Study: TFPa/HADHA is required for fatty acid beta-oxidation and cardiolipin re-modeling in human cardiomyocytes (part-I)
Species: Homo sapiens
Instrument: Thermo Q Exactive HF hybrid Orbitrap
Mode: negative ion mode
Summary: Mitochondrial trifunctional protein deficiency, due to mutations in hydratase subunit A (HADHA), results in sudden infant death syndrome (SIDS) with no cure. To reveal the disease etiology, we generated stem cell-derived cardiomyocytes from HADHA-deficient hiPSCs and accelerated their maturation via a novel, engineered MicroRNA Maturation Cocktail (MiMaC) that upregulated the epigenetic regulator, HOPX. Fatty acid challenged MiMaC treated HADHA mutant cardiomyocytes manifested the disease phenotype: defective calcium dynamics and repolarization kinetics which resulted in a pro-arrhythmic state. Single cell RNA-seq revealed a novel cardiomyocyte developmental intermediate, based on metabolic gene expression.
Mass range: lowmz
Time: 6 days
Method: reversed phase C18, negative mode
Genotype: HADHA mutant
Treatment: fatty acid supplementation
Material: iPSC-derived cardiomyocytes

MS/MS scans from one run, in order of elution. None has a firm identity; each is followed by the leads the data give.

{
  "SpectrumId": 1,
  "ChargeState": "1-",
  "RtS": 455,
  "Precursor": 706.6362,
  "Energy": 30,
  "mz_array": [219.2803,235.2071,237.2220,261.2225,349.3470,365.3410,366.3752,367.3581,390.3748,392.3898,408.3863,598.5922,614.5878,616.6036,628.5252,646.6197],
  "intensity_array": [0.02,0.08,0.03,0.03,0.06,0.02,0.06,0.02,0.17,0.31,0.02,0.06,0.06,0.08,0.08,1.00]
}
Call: Ion formula C44H84NO5-; adduct and structure open.

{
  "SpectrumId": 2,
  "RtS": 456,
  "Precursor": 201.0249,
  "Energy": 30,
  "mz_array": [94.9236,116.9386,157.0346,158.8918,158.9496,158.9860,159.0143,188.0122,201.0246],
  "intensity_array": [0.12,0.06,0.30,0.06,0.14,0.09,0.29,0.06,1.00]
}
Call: Likely inorganic or metal-containing ion. (p = 0.80)

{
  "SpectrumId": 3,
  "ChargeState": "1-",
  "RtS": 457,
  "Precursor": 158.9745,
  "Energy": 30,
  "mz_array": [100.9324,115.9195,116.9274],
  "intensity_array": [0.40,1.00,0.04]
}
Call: Likely inorganic or metal-containing ion. (p = 0.80)

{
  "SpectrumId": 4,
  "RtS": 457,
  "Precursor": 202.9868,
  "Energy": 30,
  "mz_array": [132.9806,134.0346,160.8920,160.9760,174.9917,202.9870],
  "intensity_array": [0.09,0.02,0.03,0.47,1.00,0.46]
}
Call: Neutral losses: CO to 174.9917, C2H2O to 160.9760. Formula candidates: C5H4N2O5P-, score 0.48. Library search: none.

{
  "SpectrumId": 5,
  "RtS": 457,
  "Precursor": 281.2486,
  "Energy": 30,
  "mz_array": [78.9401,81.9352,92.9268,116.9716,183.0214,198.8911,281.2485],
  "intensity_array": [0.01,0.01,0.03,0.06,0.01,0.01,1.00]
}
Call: Likely inorganic or metal-containing ion. A better scan would help confirm this. (p = 0.78)

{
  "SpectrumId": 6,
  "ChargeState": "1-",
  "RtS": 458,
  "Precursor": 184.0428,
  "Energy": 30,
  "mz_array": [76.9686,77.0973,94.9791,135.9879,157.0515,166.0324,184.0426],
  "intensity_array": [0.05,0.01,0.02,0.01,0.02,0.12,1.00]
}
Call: Neutral losses: H2O to 166.0324. No formula scored well. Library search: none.

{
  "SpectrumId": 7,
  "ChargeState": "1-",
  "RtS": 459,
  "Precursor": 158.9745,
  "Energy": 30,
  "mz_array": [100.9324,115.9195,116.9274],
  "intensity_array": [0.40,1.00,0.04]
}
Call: Likely inorganic or metal-containing ion. (p = 0.80)

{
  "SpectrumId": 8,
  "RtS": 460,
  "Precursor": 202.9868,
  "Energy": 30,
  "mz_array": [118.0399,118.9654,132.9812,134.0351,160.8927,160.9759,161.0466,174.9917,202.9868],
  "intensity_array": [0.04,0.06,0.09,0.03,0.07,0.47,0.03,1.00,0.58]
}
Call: Neutral losses: CO to 174.9917, C2H2O to 160.9759. Formula candidates: C6H4ClN2O4-, score 0.46. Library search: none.

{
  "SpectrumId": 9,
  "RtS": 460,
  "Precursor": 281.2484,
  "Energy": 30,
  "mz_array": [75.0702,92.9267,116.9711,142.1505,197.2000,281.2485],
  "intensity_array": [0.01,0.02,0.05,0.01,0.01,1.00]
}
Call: Likely inorganic or metal-containing ion. A better scan would help confirm this. (p = 0.78)

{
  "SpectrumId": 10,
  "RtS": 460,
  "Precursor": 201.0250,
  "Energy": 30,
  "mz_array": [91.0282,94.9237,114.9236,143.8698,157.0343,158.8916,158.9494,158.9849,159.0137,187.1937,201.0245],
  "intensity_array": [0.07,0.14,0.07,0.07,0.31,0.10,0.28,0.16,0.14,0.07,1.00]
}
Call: Likely inorganic or metal-containing ion. (p = 0.80)

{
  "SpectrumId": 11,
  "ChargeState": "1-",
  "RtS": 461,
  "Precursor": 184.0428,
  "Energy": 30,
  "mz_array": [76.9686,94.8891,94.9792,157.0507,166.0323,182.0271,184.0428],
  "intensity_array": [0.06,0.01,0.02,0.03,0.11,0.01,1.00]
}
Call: Neutral losses: H2O to 166.0323. No formula scored well. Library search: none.

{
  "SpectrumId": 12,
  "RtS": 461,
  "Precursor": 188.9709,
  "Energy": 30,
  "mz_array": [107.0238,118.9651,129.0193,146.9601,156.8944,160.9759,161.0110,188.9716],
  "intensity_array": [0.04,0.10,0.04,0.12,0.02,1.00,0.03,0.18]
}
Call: Likely inorganic or metal-containing ion. (p = 0.80)

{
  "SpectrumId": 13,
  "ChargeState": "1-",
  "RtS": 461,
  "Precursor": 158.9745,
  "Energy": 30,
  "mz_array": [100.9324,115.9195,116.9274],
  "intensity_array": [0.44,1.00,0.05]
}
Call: Likely inorganic or metal-containing ion. (p = 0.80)

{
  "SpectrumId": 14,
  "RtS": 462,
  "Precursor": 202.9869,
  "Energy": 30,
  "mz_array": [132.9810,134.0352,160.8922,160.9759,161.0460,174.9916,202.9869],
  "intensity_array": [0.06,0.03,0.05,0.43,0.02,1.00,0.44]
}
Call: Neutral losses: CO to 174.9916, C2H2O to 160.9759. Formula candidates: C5H4N2O5P-, score 0.68. Assuming C5H4N2O5P-: peaks explained: 174.9916 C4H4N2O4P-, 160.9759 C3H2N2O4P-, 132.9810 C2H2N2O3P-. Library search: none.

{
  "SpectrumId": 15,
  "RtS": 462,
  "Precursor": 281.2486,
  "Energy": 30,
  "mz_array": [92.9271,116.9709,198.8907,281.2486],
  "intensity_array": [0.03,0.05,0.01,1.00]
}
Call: Likely inorganic or metal-containing ion. (p = 0.80)

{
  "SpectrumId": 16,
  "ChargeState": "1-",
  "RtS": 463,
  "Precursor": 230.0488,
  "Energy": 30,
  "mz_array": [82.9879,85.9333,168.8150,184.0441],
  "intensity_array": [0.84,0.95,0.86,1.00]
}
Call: Likely inorganic or metal-containing ion. (p = 0.65)

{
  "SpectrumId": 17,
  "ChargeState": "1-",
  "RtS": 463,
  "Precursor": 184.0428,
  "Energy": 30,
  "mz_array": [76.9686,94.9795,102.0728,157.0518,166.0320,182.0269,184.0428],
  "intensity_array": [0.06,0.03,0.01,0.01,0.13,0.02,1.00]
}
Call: Neutral losses: H2O to 166.0320. No formula scored well. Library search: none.

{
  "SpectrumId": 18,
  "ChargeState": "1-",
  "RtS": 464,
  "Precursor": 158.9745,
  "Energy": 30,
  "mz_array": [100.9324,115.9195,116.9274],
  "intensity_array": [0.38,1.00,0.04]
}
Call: Likely inorganic or metal-containing ion. (p = 0.80)

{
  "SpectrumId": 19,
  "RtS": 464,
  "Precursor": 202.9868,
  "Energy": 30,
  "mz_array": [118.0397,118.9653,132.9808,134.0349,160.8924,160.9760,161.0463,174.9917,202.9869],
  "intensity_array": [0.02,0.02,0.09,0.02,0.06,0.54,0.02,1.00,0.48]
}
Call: Neutral losses: CO to 174.9917, C2H2O to 160.9760. Formula candidates: C6H4ClN2O4-, score 0.44. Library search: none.

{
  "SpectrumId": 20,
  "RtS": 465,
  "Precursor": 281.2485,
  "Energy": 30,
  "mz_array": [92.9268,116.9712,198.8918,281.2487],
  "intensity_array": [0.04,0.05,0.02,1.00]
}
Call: Tentative composition C18H33O2-.

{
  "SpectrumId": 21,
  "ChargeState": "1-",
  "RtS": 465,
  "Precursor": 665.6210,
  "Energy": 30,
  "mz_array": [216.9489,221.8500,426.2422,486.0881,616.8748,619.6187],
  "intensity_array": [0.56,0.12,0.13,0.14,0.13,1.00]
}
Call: Likely inorganic or metal-containing ion. (p = 0.65)

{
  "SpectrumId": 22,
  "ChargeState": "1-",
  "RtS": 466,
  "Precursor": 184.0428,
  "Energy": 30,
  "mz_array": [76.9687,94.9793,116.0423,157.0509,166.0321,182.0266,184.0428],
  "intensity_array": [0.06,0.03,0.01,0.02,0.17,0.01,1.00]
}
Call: Neutral losses: H2O to 166.0321. No formula scored well. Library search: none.

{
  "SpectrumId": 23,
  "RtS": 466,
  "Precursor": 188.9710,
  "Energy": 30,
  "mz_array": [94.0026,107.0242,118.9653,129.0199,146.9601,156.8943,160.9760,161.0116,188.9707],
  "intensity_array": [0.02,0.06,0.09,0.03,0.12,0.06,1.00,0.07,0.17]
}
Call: Likely inorganic or metal-containing ion. (p = 0.80)

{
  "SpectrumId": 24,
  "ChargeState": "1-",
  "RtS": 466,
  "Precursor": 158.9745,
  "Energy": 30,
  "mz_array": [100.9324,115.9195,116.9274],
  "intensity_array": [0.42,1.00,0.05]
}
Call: Likely inorganic or metal-containing ion. (p = 0.80)

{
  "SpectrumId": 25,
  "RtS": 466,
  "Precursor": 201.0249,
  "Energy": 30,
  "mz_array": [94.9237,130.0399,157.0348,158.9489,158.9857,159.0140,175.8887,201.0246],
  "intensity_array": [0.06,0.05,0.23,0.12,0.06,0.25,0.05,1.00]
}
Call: Likely inorganic or metal-containing ion. (p = 0.80)
